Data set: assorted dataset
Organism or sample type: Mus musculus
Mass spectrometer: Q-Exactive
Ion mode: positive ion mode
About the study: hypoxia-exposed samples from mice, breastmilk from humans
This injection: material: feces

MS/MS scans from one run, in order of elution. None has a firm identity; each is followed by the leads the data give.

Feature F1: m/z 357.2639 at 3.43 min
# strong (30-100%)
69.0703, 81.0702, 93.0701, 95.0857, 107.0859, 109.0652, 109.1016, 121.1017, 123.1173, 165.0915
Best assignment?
Fragments with one fitting formula: 123.1173 C9H15+, 121.1017 C9H13+, 109.1016 C8H13+, 109.0652 C7H9O+, 107.0859 C8H11+, 95.0857 C7H11+, 93.0701 C7H9+, 81.0702 C6H9+, 69.0703 C5H9+.

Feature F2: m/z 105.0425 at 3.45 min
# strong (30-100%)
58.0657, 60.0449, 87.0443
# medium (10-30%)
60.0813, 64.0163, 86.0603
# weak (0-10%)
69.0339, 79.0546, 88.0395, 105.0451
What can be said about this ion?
Composition C4H6N2Na+; not identified further. Another ion of the same compound would help confirm this. Much of the strong signal is not assigned to this ion.

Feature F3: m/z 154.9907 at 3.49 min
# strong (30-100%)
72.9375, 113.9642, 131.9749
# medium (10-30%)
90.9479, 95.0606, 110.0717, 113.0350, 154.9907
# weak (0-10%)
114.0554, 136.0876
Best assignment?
Likely inorganic or metal-containing ion.

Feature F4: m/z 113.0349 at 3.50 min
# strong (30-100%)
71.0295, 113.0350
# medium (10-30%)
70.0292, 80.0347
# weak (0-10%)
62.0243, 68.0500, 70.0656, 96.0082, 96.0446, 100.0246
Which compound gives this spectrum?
C4H5N2O2+; most likely C4H4N2O2 as [M+H]+. No structure assigned. Much of the strong signal is not assigned to this ion.

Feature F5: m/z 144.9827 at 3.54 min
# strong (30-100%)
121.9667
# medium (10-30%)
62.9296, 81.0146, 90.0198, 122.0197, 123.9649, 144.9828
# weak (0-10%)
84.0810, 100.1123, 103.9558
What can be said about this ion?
Likely inorganic or metal-containing ion. A better scan would help confirm this.

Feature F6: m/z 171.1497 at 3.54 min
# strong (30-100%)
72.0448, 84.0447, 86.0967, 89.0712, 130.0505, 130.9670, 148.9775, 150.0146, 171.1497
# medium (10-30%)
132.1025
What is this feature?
C9H19N2O+; most likely C9H18N2O as [M+H]+. No structure assigned. A better scan would help confirm this.
Assigned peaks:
72.0448 = C3H6NO+ (loss of C6H13N)
84.0447 = C4H6NO+ (loss of C5H13N)
86.0967 = C5H12N+ (loss of C4H7NO)
89.0712 = C3H9N2O+ (loss of C6H10)
171.1497 = C9H19N2O+ precursor

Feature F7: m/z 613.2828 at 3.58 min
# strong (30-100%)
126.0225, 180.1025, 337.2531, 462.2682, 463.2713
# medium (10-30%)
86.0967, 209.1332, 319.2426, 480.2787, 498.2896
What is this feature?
Composition C26H49N2O10S2+; not identified further. Likely class: Steroids and steroid derivatives.
Assigned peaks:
86.0967 = C5H12N+
126.0225 = C2H8NO3S+
180.1025 = C10H14NO2+

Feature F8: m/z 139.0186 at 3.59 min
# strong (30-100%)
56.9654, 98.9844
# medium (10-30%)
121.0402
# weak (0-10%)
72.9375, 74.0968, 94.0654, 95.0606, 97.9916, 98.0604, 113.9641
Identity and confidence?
No confident match or formula.

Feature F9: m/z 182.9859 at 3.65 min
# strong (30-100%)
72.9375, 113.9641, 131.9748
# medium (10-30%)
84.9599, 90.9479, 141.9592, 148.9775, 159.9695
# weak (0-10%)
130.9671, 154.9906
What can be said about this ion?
Likely inorganic or metal-containing ion.

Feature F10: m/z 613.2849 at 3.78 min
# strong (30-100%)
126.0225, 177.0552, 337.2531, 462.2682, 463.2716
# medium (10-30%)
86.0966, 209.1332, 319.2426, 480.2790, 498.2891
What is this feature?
Composition C26H49N2O10S2+; not identified further.
Assigned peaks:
86.0966 = C5H12N+
126.0225 = C2H8NO3S+
177.0552 = C10H9O3+

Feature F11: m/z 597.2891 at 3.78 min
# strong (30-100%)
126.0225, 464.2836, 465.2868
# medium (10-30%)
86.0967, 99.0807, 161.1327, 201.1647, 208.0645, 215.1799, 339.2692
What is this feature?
Composition C26H49N2O9S2+; not identified further.
Assigned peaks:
86.0967 = C5H12N+
99.0807 = C6H11O+
126.0225 = C2H8NO3S+
161.1327 = C12H17+
201.1647 = C15H21+
208.0645 = C7H14NO4S+
215.1799 = C16H23+
339.2692 = C24H35O+

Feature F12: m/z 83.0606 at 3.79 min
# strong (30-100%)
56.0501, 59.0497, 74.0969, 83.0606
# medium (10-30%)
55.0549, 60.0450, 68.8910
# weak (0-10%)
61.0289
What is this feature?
[M+H]+ of C4H6N2; best candidate, uncertain: Fomepizole, Cc1cn[nH]c1.

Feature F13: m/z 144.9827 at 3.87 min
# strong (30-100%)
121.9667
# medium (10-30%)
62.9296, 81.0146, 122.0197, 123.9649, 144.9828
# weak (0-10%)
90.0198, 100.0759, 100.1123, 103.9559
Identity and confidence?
Likely inorganic or metal-containing ion. A better scan would help confirm this.

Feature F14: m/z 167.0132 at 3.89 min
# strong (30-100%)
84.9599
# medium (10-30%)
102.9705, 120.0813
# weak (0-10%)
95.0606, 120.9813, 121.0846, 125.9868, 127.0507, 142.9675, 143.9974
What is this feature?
Likely calcium adduct ion: CaC5H7N2O2+.

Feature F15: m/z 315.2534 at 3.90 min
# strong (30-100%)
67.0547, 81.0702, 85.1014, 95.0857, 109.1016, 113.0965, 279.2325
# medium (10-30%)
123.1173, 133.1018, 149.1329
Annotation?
C18H35O4+; most likely C18H34O4 as [M+H]+. No structure assigned. Likely class: Fatty Acyls.
Assigned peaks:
67.0547 = C5H7+
81.0702 = C6H9+
85.1014 = C6H13+
95.0857 = C7H11+
109.1016 = C8H13+
113.0965 = C7H13O+
123.1173 = C9H15+
133.1018 = C10H13+
149.1329 = C11H17+
279.2325 = C18H31O2+ (loss of 2 H2O)

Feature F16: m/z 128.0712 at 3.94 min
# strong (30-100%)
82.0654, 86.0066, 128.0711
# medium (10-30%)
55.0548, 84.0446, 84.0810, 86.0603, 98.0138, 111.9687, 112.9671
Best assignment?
Tentative composition C6H10NO2+.
Assigned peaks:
55.0548 = C4H7+ (loss of C2H3NO2)
82.0654 = C5H8N+ (loss of CH2O2)
84.0446 = C4H6NO+ (loss of C2H4O)
84.0810 = C5H10N+ (loss of CO2)
86.0603 = C4H8NO+ (loss of C2H2O)
128.0711 = C6H10NO2+ precursor

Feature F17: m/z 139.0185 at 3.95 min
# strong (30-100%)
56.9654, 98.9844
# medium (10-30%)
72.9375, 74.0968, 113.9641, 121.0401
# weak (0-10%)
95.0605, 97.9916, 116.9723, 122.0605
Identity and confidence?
Likely inorganic or metal-containing ion. A better scan would help confirm this.

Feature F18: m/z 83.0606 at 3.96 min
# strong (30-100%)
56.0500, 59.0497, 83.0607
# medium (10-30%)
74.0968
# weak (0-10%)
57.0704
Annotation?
[M+H]+ of C4H6N2; best candidate, uncertain: Fomepizole, Cc1cn[nH]c1.
Candidates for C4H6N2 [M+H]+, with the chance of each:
Fomepizole, Cc1cn[nH]c1, p=62%
4-methylimidazole, Cc1cnc[nH]1, p=6%
something else, p=32%
Assigned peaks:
56.0500 = C3H6N+ (loss of HCN)
83.0607 = C4H7N2+ precursor

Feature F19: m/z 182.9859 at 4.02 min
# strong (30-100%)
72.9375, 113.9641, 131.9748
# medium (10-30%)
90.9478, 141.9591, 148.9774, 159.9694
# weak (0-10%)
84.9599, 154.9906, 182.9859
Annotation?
Likely inorganic or metal-containing ion.

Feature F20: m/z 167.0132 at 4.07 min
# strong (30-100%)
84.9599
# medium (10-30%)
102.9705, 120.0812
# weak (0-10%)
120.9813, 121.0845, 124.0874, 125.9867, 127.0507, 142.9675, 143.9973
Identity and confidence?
Likely calcium adduct ion: CaC5H7N2O2+.

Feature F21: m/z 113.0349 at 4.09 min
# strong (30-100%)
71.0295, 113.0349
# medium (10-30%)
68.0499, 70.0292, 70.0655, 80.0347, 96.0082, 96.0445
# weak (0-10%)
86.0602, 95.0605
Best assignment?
Composition C4H5N2O2+; not identified further.

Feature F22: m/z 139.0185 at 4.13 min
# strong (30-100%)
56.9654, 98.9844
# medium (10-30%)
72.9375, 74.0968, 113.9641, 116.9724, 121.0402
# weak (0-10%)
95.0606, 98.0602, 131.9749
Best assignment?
Unassigned.

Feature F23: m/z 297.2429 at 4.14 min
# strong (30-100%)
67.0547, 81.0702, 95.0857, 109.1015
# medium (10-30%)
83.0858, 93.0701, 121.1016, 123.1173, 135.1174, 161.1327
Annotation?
A weak lead: FA 18:1;O2, C18H34O4, [M+H-H2O]+.
Assigned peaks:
67.0547 = C5H7+
81.0702 = C6H9+
83.0858 = C6H11+
93.0701 = C7H9+
95.0857 = C7H11+
109.1015 = C8H13+
121.1016 = C9H13+
123.1173 = C9H15+
135.1174 = C10H15+
161.1327 = C12H17+

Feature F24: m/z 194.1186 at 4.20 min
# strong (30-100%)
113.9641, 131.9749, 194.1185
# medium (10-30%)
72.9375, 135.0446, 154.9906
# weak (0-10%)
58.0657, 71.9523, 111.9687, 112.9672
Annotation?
Tentative composition C11H16NO2+. A better scan would help confirm this. Much of the strong signal is not assigned to this ion.

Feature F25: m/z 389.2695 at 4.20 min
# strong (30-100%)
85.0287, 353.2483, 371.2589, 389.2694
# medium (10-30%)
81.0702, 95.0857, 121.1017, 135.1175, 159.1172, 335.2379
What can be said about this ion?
Composition C24H37O4+; not identified further.
Candidates, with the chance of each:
CC(CCC(=O)O)C1CCC2C3C(=O)C(O)C4CC(O)CCC4(C)C3CCC12C as [M+H-H2O]+, p=30%
9(11),(5beta)-Cholenic acid-3alpha-ol-12-one, CC(CCC(=O)O)C1CCC2C3CCC4CC(O)CCC4(C)C3=CC(=O)C12C as [M+H]+, p=7%
3beta-Hydroxy-11-oxo-5beta-chol-8-en-24-oic Acid, CC(CCC(=O)O)C1CCC2C3=C(C(=O)CC21C)C1(C)CCC(O)CC1CC3 as [M+H]+, p=5%
3,6-Diketocholanic acid, CC(CCC(=O)O)C1CCC2C3CC(=O)C4CC(=O)CCC4(C)C3CCC12C as [M+H]+, p=4%
something else, p=54%
Assigned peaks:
81.0702 = C6H9+
85.0287 = C4H5O2+
95.0857 = C7H11+
121.1017 = C9H13+
135.1175 = C10H15+
159.1172 = C12H15+
335.2379 = C24H31O+ (loss of 3 H2O)
353.2483 = C24H33O2+ (loss of 2 H2O)
371.2589 = C24H35O3+ (loss of H2O)
389.2694 = C24H37O4+ precursor

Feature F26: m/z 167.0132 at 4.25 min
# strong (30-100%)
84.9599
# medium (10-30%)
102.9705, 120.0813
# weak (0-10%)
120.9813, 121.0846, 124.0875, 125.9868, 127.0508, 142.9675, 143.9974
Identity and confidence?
Likely calcium adduct ion: CaC5H7N2O2+.

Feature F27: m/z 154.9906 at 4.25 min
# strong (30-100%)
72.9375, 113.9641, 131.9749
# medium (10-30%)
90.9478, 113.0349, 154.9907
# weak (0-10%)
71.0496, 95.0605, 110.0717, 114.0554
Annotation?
Likely inorganic or metal-containing ion.

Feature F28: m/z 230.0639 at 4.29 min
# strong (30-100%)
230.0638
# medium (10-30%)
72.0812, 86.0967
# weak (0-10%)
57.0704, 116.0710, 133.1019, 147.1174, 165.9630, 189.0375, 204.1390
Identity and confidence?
Fragments with one fitting formula: 116.0710 C5H10NO2+, 72.0812 C4H10N+. Ranked ion formulas (unconfirmed): C13H12NOS+ (score 0.37, explains 48%).

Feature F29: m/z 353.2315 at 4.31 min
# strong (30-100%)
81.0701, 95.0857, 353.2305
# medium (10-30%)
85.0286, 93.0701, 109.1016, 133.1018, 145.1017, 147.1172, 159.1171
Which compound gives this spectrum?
A weak lead: FA 18:1;O3, C18H34O5, [M+Na]+. A better scan would help confirm this.
Assigned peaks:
81.0701 = C6H9+
85.0286 = C4H5O2+
93.0701 = C7H9+
95.0857 = C7H11+
109.1016 = C8H13+
133.1018 = C10H13+
145.1017 = C11H13+
147.1172 = C11H15+
159.1171 = C12H15+
353.2305 = C18H34NaO5+ precursor

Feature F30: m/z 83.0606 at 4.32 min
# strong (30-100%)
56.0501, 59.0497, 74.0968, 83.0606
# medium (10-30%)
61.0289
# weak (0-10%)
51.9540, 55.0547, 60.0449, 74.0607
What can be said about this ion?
[M+H]+ of C4H6N2; best candidate, uncertain: Fomepizole, Cc1cn[nH]c1.
